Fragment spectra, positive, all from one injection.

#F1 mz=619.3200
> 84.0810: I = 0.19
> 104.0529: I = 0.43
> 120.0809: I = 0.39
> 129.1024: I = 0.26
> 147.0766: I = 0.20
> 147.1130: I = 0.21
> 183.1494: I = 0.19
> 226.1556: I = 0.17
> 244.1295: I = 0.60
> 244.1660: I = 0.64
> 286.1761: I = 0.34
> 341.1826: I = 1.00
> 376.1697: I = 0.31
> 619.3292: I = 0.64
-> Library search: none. No confident formula. Fragments with one fitting formula: 84.0810 C5H10N+. Commonly read as 84.0810 (lysine or pipecolate immonium), though other structures fit. Retention 2.2 min.

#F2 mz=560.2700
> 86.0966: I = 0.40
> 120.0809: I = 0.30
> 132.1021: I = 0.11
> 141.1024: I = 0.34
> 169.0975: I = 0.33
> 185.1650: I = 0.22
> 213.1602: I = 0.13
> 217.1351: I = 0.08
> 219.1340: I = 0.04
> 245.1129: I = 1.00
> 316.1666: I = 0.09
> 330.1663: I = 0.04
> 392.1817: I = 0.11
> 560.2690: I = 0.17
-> [M+H]+ of C27H37N5O8; probably CC(N)C(=O)N1CCCC1C(=O)NC(Cc1ccccc1)C(=O)N1CCCC1C(=O)NC(CCC(=O)O)C(=O)O or a near isomer. Retention 2.1 min.
Peak assignments: 560.2690 C27H38N5O8+ (precursor) | 330.1663 C14H24N3O6+ | 316.1666 C17H22N3O3+ | 245.1129 C10H17N2O5+ | 219.1340 C9H19N2O4+ | 217.1351 C13H17N2O+ | 213.1602 C11H21N2O2+ | 185.1650 C10H21N2O+ | 169.0975 C8H13N2O2+ | 141.1024 C7H13N2O+ | 132.1021 C6H14NO2+ | 120.0809 C8H10N+ | 86.0966 C5H12N+
Possible structures for C27H37N5O8 [M+H]+ (probability): CC(N)C(=O)N1CCCC1C(=O)NC(Cc1ccccc1)C(=O)N1CCCC1C(=O)NC(CCC(=O)O)C(=O)O 74% | not listed 26%

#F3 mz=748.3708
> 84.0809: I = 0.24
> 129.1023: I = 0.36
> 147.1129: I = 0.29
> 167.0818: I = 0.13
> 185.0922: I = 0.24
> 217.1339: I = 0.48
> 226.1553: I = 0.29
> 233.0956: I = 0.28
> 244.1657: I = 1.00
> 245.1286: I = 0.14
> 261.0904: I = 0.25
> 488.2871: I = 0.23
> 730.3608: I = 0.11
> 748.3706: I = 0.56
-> [M+H]+ of C35H53N7O9S; probably CSCCC(NC(=O)C(N)CCC(=O)O)C(=O)N1CCCC1C(=O)NC(Cc1ccccc1)C(=O)N1CCCC1C(=O)NC(CCCCN)C(=O)O or a near isomer. Retention 2.1 min.
Peak assignments: 748.3706 C35H54N7O9S+ (precursor) | 730.3608 C35H52N7O8S+ loss of H2O | 245.1286 C14H17N2O2+ | 244.1657 C11H22N3O3+ | 226.1553 C11H20N3O2+ | 217.1339 C13H17N2O+ | 185.0922 C8H13N2O3+ | 167.0818 C8H11N2O2+ | 147.1129 C6H15N2O2+ | 129.1023 C6H13N2O+ | 84.0809 C5H10N+
Possible structures for C35H53N7O9S [M+H]+ (probability): CSCCC(NC(=O)C(N)CCC(=O)O)C(=O)N1CCCC1C(=O)NC(Cc1ccccc1)C(=O)N1CCCC1C(=O)NC(CCCCN)C(=O)O 78% | not listed 22%

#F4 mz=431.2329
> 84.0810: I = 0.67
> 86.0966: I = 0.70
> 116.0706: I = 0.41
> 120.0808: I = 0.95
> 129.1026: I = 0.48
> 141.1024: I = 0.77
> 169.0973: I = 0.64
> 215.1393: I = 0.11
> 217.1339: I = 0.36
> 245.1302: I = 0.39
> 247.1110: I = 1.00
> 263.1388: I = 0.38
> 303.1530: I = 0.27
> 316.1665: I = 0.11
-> Ion formula probably C22H31N4O5+. This scan alone may not settle the call. Retention 2.2 min.
Peak assignments: 316.1665 C17H22N3O3+ | 263.1388 C14H19N2O3+ | 245.1302 C14H17N2O2+ | 217.1339 C13H17N2O+ | 215.1393 C10H19N2O3+ | 169.0973 C8H13N2O2+ | 141.1024 C7H13N2O+ | 129.1026 C6H13N2O+ | 120.0808 C8H10N+ | 116.0706 C5H10NO2+ | 86.0966 C5H12N+ | 84.0810 C5H10N+
Possible structures for C22H30N4O5 [M+H]+ (probability): CC(N)C(=O)N1CCCC1C(=O)NC(Cc1ccccc1)C(=O)N1CCCC1C(=O)O (in silico) 14% | not listed 86%

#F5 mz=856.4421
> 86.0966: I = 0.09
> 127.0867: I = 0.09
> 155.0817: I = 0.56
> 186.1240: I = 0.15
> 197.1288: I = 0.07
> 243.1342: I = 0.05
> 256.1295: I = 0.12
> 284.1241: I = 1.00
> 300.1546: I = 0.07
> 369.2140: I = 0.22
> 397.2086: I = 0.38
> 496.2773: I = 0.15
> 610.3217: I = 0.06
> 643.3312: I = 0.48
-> Likely formula C37H61N9O14 ([M+H]+, ion C37H62N9O14+). Retention 2.2 min.
Peak assignments: 197.1288 C10H17N2O2+ | 186.1240 C8H16N3O2+ | 155.0817 C7H11N2O2+ | 127.0867 C6H11N2O+ | 86.0966 C5H12N+

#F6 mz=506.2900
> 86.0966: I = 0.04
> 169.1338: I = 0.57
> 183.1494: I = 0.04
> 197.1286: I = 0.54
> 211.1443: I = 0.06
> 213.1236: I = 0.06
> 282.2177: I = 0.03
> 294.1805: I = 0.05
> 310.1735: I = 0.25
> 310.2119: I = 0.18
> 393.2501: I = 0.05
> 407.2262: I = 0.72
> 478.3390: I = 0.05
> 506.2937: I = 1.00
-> Ion formula probably C23H41N5NaO6+. Another ion of the same compound would help confirm this. Retention 2.2 min.
Peak assignments: 506.2937 C23H41N5NaO6+ (precursor) | 183.1494 C10H19N2O+ | 169.1338 C9H17N2O+ | 86.0966 C5H12N+

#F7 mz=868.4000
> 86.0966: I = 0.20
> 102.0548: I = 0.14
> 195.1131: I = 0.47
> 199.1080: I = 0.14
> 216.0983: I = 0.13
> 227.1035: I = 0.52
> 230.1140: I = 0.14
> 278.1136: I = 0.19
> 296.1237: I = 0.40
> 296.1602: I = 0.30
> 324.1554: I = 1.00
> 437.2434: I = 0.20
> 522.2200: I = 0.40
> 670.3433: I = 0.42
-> Likely formula C37H57N9O15 ([M+H]+, ion C37H58N9O15+). Retention 2.1 min.
Peak assignments: 199.1080 C9H15N2O3+ | 195.1131 C10H15N2O2+ | 102.0548 C4H8NO2+ | 86.0966 C5H12N+

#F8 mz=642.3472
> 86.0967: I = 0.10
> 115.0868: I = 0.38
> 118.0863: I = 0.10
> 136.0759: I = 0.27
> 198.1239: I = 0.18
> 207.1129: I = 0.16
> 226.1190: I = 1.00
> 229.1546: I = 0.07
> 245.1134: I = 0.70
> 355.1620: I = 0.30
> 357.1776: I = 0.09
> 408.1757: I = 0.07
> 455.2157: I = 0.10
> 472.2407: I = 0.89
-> Likely formula C28H47N7O10 ([M+H]+, ion C28H48N7O10+). Likely class: Polypeptides. This scan alone may not settle the call. Retention 2.2 min.
Peak assignments: 229.1546 C11H21N2O3+ | 226.1190 C10H16N3O3+ | 207.1129 C11H15N2O2+ | 198.1239 C9H16N3O2+ | 136.0759 C8H10NO+ | 118.0863 C5H12NO2+ | 115.0868 C5H11N2O+ | 86.0967 C5H12N+

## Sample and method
Species: Bacillus subtilis
Acquired on: Q Exactive
Medium: LB
Project: Bacilus subtilis fungus interaction II
